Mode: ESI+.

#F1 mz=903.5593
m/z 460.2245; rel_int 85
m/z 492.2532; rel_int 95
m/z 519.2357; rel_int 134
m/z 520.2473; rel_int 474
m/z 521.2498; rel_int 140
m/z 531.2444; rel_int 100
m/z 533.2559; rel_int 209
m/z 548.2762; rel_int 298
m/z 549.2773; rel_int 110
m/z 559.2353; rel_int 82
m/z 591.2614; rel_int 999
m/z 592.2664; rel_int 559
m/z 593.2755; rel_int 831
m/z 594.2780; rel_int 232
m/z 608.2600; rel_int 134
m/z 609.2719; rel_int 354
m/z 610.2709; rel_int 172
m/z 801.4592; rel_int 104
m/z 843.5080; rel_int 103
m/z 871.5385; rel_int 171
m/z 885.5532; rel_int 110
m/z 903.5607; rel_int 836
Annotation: C55H75N4O7+; most likely C55H74N4O7 as [M+H]+. No structure assigned. Class: Tetrapyrroles and derivatives. Estimated probability 0.85. Observed at 596 s.

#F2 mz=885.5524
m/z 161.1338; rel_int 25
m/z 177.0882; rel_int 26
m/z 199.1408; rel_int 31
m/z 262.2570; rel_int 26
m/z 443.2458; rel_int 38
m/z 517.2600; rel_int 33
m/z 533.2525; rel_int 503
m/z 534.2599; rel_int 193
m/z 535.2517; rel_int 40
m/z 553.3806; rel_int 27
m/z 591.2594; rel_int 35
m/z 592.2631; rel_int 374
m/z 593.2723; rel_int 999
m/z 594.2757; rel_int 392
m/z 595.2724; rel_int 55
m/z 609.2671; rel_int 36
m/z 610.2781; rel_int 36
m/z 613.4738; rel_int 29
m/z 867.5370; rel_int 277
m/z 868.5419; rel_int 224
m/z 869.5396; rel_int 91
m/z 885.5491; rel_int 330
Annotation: Tentative composition C55H73N4O6+. A better scan would help confirm this. Estimated probability 0.82. Observed at 592 s.

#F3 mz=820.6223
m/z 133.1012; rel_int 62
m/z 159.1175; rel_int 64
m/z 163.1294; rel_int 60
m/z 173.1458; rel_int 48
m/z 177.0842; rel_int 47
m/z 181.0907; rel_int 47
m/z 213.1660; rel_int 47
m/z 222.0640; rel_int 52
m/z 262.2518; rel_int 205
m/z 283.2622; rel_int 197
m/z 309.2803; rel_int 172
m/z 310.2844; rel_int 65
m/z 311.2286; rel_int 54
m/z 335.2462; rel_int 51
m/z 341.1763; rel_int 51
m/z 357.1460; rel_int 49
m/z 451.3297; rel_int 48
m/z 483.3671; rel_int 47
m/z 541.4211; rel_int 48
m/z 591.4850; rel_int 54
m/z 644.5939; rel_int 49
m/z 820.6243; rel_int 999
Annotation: Neutral losses: C6H8O6 to 644.5939. Likely the lipid HexCer 40:2;O3 (C46H87NO9, [M+Na]+). This ion alone may not settle the call. Estimated probability 0.76. Observed at 608 s.

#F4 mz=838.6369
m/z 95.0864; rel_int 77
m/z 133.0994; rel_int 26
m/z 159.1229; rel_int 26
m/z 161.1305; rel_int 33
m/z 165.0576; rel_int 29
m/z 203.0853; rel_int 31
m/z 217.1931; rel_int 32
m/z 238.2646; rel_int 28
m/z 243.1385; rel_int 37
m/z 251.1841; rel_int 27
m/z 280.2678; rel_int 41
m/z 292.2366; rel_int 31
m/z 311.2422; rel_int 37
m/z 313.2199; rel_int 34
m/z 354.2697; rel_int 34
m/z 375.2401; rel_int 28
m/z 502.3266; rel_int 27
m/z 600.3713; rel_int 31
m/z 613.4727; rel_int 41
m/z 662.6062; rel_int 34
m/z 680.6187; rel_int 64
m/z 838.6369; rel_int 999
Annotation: Neutral losses: C6H8O6 to 662.6062. Likely the lipid HexCer 40:1;O4 (C46H89NO10, [M+Na]+). This ion alone may not settle the call. Estimated probability 0.89. Observed at 591 s.

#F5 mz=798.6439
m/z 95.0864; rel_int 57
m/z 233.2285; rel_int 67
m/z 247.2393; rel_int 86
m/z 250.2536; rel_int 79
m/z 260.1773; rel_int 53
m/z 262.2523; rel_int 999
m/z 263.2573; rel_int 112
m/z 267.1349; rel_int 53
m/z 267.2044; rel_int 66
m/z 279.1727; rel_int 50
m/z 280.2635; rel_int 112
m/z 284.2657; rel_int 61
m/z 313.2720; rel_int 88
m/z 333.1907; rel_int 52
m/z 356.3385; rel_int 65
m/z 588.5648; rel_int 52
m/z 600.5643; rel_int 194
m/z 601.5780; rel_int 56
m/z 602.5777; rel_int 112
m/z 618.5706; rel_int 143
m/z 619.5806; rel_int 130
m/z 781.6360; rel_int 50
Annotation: C46H88NO9+; most likely C46H87NO9 as [M+H]+. No structure assigned. Class: Sphingolipids. Estimated probability 0.89. Observed at 610 s.

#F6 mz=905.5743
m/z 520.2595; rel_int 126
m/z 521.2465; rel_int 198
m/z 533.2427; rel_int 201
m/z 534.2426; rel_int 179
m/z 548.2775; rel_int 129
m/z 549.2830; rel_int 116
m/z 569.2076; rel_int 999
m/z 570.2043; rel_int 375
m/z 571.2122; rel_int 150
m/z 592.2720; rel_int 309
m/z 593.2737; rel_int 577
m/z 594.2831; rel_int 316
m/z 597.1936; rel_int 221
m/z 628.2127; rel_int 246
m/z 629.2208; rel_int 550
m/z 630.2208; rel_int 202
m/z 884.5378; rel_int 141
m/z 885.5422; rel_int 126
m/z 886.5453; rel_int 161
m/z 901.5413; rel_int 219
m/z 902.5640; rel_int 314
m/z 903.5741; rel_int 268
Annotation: No formula scored well. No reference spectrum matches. Observed at 582 s.

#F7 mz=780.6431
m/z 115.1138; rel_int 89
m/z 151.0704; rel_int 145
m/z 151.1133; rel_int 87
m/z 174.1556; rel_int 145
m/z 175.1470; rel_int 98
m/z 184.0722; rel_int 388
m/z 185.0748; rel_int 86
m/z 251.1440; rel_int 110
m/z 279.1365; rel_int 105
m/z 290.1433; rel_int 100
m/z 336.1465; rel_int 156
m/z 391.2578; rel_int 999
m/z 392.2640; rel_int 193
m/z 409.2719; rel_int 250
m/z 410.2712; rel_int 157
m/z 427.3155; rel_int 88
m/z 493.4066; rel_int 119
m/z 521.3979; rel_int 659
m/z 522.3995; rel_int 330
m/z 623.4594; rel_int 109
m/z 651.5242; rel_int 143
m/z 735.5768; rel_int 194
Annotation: No formula scored well. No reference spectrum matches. Observed at 596 s.

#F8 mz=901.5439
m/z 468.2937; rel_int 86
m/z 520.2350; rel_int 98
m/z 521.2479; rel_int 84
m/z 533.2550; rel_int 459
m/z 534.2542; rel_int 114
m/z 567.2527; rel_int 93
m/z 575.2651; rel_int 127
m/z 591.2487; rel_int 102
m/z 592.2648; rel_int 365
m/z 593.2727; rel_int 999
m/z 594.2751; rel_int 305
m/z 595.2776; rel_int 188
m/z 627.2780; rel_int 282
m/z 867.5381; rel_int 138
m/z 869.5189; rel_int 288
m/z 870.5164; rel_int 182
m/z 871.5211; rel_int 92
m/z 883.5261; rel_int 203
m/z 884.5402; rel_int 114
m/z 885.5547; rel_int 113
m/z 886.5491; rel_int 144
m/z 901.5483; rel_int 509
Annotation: Neutral losses: CH4O to 869.5189. Tentative composition C55H73N4O7+. A better scan would help confirm this. Estimated probability 0.82. Observed at 584 s.

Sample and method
Source: Atta texana
Acquired on: maXis
Study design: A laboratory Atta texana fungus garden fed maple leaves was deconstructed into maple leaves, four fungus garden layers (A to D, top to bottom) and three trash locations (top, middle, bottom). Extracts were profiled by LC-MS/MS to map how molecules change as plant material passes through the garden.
Sample metadata: method: C18 reversed phase LC, maXis Q-TOF, ESI positive; material: fungus garden; setting: fungus garden layer A; extract: dichloromethane-methanol (2:1)
Project: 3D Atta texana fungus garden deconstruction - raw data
Keywords: Atta texana, Fungus-growing Atta texana
